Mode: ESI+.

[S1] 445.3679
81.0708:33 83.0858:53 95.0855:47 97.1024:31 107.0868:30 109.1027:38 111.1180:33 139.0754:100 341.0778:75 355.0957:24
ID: Ion formula probably C29H49O3+. This ion alone may not settle the call. Eluted at 387 s.

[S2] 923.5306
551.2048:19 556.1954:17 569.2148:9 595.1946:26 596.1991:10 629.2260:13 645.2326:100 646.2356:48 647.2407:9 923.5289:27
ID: Likely formula C55H72N4O7 ([M+Na]+, ion C55H72N4NaO7+). Class: Tetrapyrroles and derivatives. This ion alone may not settle the call. Estimated probability 0.83. Eluted at 397 s.
Fragment ions: 569.2148: C33H30N4NaO4+; 595.1946: C34H28N4NaO5+; 923.5289: C55H72N4NaO7+ precursor

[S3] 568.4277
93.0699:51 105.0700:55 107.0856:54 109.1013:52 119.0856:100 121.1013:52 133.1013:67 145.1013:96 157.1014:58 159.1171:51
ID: Small ions: 159.1171 C12H15+, 157.1014 C12H13+, 145.1013 C11H13+, 133.1013 C10H13+, 119.0856 C9H11+, 109.1013 C8H13+, 107.0856 C8H11+, 105.0700 C8H9+, 93.0699 C7H9+. Ranked ion formulas (unconfirmed): C36H59NO2P+ (100% of fragment height). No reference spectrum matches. Eluted at 378 s.

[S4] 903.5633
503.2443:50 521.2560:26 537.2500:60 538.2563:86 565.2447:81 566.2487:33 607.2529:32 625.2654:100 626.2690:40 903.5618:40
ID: [M+H]+ of C55H74N4O7; a weak lead is C=Cc1c(C)c2cc3nc(c4c5nc(cc6[nH]c(cc1[nH]2)c(C)c6CC)C(C)=C5C(=O)OC4(O)C(=O)OC)C(CCC(=O)OCC=C(C)CCCC(C)CCCC(C)CCCC(C)C)C3C or something close to it. Estimated probability 0.59. Eluted at 384 s.
Fragment ions: 537.2500: C32H33N4O4+; 565.2447: C33H33N4O5+; 607.2529: C35H35N4O6+; 625.2654: C35H37N4O7+; 903.5618: C55H75N4O7+ precursor
Candidates for C55H74N4O7 [M+H]+, with the chance of each: C=Cc1c(C)c2cc3nc(c4c5nc(cc6[nH]c(cc1[nH]2)c(C)c6CC)C(C)=C5C(=O)OC4(O)C(=O)OC)C(CCC(=O)OCC=C(C)CCCC(C)CCCC(C)CCCC(C)C)C3C (0.59); not listed (0.41)

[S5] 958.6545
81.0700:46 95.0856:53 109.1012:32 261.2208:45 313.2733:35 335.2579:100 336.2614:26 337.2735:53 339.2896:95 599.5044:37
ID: Small ions: 109.1012 C8H13+, 95.0856 C7H11+, 81.0700 C6H9+. No confident formula. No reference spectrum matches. Eluted at 392 s.

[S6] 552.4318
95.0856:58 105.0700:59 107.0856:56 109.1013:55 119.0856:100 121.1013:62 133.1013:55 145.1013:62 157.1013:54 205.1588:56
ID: Small ions: 157.1013 C12H13+, 145.1013 C11H13+, 133.1013 C10H13+, 119.0856 C9H11+, 109.1013 C8H13+, 107.0856 C8H11+, 105.0700 C8H9+, 95.0856 C7H11+. No confident formula. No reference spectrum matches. Eluted at 391 s.

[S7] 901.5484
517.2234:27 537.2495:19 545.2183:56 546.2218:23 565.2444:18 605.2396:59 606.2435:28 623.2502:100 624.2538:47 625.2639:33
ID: Likely formula C55H72N4O7 ([M+H]+, ion C55H73N4O7+). Class: Tetrapyrroles and derivatives. Estimated probability 0.89. Eluted at 393 s.
Fragment ions: 537.2495: C32H33N4O4+; 545.2183: C33H29N4O4+; 565.2444: C33H33N4O5+; 605.2396: C35H33N4O6+; 623.2502: C35H35N4O7+; 625.2639: C35H37N4O7+
Candidates for C55H72N4O7 [M+H]+, with the chance of each: C=Cc1c(C)c2cc3nc(c4c5[nH]c(cc6nc(cc1[nH]2)C(C=O)=C6CC)c(C)c5C(=O)C4(O)C(=O)OC)C(CCC(=O)OCC=C(C)CCCC(C)CCCC(C)CCCC(C)C)C3C (0.25); not listed (0.75)

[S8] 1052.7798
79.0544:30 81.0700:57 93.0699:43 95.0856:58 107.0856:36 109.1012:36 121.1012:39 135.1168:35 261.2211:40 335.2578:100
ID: Small ions: 135.1168 C10H15+, 109.1012 C8H13+, 107.0856 C8H11+, 95.0856 C7H11+, 93.0699 C7H9+, 81.0700 C6H9+, 79.0544 C6H7+. No confident formula. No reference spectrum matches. Eluted at 389 s.

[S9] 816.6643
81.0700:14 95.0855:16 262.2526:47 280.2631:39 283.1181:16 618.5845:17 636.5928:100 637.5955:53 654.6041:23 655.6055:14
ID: Small ions: 95.0855 C7H11+, 81.0700 C6H9+. No confident formula. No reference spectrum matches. Eluted at 383 s.

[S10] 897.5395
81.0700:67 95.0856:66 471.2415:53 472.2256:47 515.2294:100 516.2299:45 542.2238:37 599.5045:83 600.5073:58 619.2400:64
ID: Small ions: 95.0856 C7H11+, 81.0700 C6H9+. No confident formula. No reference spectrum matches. Eluted at 394 s.

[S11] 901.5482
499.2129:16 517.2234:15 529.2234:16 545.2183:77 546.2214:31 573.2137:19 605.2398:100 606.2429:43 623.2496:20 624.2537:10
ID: Likely formula C55H72N4O7 ([M+H]+, ion C55H73N4O7+). Class: Tetrapyrroles and derivatives. Estimated probability 0.80. Eluted at 378 s.
Fragment ions: 545.2183: C33H29N4O4+; 573.2137: C34H29N4O5+; 605.2398: C35H33N4O6+; 623.2496: C35H35N4O7+
Candidates for C55H72N4O7 [M+H]+, with the chance of each: C=Cc1c(C)c2cc3nc(c4c5[nH]c(cc6nc(cc1[nH]2)C(C=O)=C6CC)c(C)c5C(=O)C4(O)C(=O)OC)C(CCC(=O)OCC=C(C)CCCC(C)CCCC(C)CCCC(C)C)C3C (0.30); not listed (0.70)

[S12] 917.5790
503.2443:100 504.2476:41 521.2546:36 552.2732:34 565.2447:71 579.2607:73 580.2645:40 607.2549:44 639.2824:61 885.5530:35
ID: Ion formula probably C56H77N4O7+. Estimated probability 0.54. Eluted at 380 s.
Fragment ions: 565.2447: C33H33N4O5+; 579.2607: C34H35N4O5+; 607.2549: C35H35N4O6+; 639.2824: C36H39N4O7+; 885.5530: C55H73N4O6+ loss of CH4O
Candidates for C56H76N4O7 [M+H]+, with the chance of each: C=Cc1c(C)c2cc3nc(c4c5nc(cc6[nH]c(cc1[nH]2)c(C)c6CC)C(C)=C5C(=O)OC4(OC)C(=O)OC)C(CCC(=O)OCC=C(C)CCCC(C)CCCC(C)CCCC(C)C)C3C (0.26); C=Cc1c2[nH]c(c1C)C=C1N=C(C(=C(O)C(=O)OC)C3=NC(=CC4=NC(=C2)C(C)=C4CC)C(C)=C3C(=O)OC)C(CCC(=O)OCC=C(C)CCCC(C)CCCC(C)CCCC(C)C)C1C (0.04); not listed (0.70)

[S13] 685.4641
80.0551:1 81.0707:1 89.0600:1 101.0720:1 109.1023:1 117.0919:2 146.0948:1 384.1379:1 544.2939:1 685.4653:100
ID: The ion is C39H66NaO8+. This ion alone may not settle the call. Eluted at 382 s.

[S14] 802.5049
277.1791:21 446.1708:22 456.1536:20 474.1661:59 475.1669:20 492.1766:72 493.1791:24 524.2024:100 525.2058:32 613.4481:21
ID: No confident formula. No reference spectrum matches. Eluted at 388 s.

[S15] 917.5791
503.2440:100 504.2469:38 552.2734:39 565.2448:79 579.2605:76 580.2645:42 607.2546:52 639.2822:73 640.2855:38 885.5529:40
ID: Ion formula probably C56H77N4O7+. Estimated probability 0.54. Eluted at 386 s.
Fragment ions: 565.2448: C33H33N4O5+; 579.2605: C34H35N4O5+; 607.2546: C35H35N4O6+; 639.2822: C36H39N4O7+; 885.5529: C55H73N4O6+ loss of CH4O
Candidates for C56H76N4O7 [M+H]+, with the chance of each: C=Cc1c(C)c2cc3nc(c4c5nc(cc6[nH]c(cc1[nH]2)c(C)c6CC)C(C)=C5C(=O)OC4(OC)C(=O)OC)C(CCC(=O)OCC=C(C)CCCC(C)CCCC(C)CCCC(C)C)C3C (0.26); C=Cc1c2[nH]c(c1C)C=C1N=C(C(=C(O)C(=O)OC)C3=NC(=CC4=NC(=C2)C(C)=C4CC)C(C)=C3C(=O)OC)C(CCC(=O)OCC=C(C)CCCC(C)CCCC(C)CCCC(C)C)C1C (0.04); not listed (0.70)

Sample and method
Species: Zea mays
Instrument: Q-Exactive
Preparation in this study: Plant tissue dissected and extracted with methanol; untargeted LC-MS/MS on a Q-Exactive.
Treatment: untreated control
Extract: methanol
Material: corn plant tissue
Dataset: Corn-Bacillus Interaction V
Tags: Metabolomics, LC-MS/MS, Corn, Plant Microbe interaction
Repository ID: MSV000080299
